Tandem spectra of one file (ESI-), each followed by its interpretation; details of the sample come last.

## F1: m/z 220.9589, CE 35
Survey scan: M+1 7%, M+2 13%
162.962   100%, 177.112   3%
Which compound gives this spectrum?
The ion is C8H5Cl2O3-. What was isolated is the M+2 isotope of that ion. Retention time: 22.4 min.

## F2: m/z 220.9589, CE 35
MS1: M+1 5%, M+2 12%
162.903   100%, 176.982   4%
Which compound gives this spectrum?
Ion formula probably C8H5Cl2O3-. What was isolated is the M+2 isotope of that ion. Retention time: 22.8 min.

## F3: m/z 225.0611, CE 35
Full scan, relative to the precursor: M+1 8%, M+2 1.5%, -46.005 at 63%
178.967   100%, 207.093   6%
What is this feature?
Ion formula probably C7H13O8-. A better scan would help confirm this. Much of the strong signal is not assigned to this ion. Retention time: 22.5 min.

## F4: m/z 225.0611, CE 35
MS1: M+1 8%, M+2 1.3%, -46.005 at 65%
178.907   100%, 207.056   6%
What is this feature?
Ion formula probably C7H13O8-. A better scan would help confirm this. Much of the strong signal is not assigned to this ion. Retention time: 22.6 min.

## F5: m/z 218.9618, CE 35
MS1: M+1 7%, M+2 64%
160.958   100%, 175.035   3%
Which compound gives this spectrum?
Ion formula probably C8H5Cl2O3-. Confidence 0.79. Retention time: 22.4 min.
Assigned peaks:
160.958: C6H3Cl2O- (C2H2O2 lost)

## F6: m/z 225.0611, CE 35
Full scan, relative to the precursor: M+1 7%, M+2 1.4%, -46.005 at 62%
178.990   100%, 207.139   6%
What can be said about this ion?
Ion formula probably C7H13O8-. Another ion of the same compound would help confirm this. Much of the strong signal is not assigned to this ion. Retention time: 22.8 min.

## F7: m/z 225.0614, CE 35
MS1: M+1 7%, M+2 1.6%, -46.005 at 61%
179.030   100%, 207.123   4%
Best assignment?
Ion formula probably C7H13O8-. A better scan would help confirm this. Much of the strong signal is not assigned to this ion. Retention time: 22.2 min.

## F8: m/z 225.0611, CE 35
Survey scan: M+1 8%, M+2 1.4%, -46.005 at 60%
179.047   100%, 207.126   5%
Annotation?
Ion formula probably C7H13O8-. A better scan would help confirm this. Much of the strong signal is not assigned to this ion. Retention time: 22.4 min.

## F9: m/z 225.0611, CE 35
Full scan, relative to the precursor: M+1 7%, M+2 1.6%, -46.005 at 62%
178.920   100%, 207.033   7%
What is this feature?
Ion formula probably C7H13O8-. A better scan would help confirm this. Much of the strong signal is not assigned to this ion. Retention time: 22.6 min.

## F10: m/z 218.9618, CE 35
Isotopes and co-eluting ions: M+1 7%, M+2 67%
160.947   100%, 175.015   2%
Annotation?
The ion is C8H5Cl2O3-. A better scan would help confirm this. Much of the strong signal is not assigned to this ion. Retention time: 22.6 min.

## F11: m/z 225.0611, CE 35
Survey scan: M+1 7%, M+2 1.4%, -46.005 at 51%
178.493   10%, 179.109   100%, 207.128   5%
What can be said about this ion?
Ion formula probably C7H13O8-. A better scan would help confirm this. Much of the strong signal is not assigned to this ion. Retention time: 22.4 min.

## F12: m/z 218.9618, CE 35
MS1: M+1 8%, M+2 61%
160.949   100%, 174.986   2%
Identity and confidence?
Ion formula probably C8H5Cl2O3-. Much of the strong signal is not assigned to this ion. Retention time: 22.8 min.

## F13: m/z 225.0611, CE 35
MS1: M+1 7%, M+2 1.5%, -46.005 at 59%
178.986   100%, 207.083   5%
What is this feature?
Ion formula probably C7H13O8-. A better scan would help confirm this. Much of the strong signal is not assigned to this ion. Retention time: 22.6 min.

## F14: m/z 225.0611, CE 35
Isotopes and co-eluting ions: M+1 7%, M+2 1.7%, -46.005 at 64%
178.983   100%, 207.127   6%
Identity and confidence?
Ion formula probably C7H13O8-. Much of the strong signal is not assigned to this ion. Retention time: 22.4 min.

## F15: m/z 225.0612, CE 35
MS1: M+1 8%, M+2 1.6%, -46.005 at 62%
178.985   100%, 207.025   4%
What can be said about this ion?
Ion formula probably C7H13O8-. A better scan would help confirm this. Much of the strong signal is not assigned to this ion. Retention time: 22.3 min.

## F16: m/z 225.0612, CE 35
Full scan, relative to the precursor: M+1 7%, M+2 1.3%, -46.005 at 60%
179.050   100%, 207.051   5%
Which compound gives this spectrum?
Ion formula probably C7H13O8-. A better scan would help confirm this. Much of the strong signal is not assigned to this ion. Retention time: 22.3 min.

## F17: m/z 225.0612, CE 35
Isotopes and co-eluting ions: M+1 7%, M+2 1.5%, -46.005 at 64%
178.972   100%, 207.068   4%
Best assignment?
Ion formula probably C7H13O8-. A better scan would help confirm this. Much of the strong signal is not assigned to this ion. Retention time: 22.2 min.

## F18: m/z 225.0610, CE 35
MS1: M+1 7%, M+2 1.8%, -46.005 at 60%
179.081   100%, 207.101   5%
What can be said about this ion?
Ion formula probably C7H13O8-. A better scan would help confirm this. Much of the strong signal is not assigned to this ion. Retention time: 22.5 min.

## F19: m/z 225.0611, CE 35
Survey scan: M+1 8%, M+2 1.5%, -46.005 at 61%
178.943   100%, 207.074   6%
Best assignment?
Ion formula probably C7H13O8-. A better scan would help confirm this. Much of the strong signal is not assigned to this ion. Retention time: 22.6 min.

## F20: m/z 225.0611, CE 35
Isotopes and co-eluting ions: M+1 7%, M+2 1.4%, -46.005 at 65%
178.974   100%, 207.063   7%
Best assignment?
Ion formula probably C7H13O8-. A better scan would help confirm this. Much of the strong signal is not assigned to this ion. Retention time: 22.5 min.

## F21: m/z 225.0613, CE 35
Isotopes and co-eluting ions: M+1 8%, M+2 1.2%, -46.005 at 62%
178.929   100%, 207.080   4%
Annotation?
Ion formula probably C7H13O8-. A better scan would help confirm this. Much of the strong signal is not assigned to this ion. Retention time: 22.2 min.

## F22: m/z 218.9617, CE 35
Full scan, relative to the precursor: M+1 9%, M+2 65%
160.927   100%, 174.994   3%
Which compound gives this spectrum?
The ion is C8H5Cl2O3-. A better scan would help confirm this. Much of the strong signal is not assigned to this ion. Retention time: 22.7 min.

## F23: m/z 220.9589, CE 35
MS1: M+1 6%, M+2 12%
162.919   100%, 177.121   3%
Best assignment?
Ion formula probably C8H5Cl2O3-. What was isolated is the M+2 isotope of that ion. Retention time: 22.7 min.

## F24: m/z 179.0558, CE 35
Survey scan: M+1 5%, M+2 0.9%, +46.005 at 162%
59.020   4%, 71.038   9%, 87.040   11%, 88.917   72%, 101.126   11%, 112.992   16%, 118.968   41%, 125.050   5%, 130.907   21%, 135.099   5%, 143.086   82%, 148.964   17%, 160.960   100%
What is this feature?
Ion formula probably C6H11O6-. A better scan would help confirm this. Much of the strong signal is not assigned to this ion. Retention time: 22.8 min.

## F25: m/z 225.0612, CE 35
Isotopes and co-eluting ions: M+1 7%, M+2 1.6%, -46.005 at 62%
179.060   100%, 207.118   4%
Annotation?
Ion formula probably C7H13O8-. A better scan would help confirm this. Much of the strong signal is not assigned to this ion. Retention time: 22.2 min.

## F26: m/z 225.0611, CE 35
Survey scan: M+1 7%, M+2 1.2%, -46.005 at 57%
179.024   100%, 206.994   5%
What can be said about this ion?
Ion formula probably C7H13O8-. A better scan would help confirm this. Much of the strong signal is not assigned to this ion. Retention time: 22.3 min.

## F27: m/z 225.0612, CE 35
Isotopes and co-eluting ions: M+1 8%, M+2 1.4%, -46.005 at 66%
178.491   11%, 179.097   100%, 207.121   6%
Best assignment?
Ion formula probably C7H13O8-. A better scan would help confirm this. Much of the strong signal is not assigned to this ion. Retention time: 22.4 min.

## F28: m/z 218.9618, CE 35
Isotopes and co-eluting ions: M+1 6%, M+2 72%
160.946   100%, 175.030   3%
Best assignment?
Ion formula probably C8H5Cl2O3-. Much of the strong signal is not assigned to this ion. Retention time: 22.4 min.

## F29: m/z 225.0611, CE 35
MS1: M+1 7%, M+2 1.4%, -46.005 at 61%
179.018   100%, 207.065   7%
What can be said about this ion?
Ion formula probably C7H13O8-. Much of the strong signal is not assigned to this ion. Retention time: 22.9 min.

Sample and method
Listed for the study as a whole: Jatropha curcas, blank sample
MS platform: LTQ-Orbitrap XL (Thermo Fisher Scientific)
This injection: organism: Jatropha curcas; dev stage: stage 3; isolate: KDRI2022_SE15_JC0003; tissue: fruit
Study: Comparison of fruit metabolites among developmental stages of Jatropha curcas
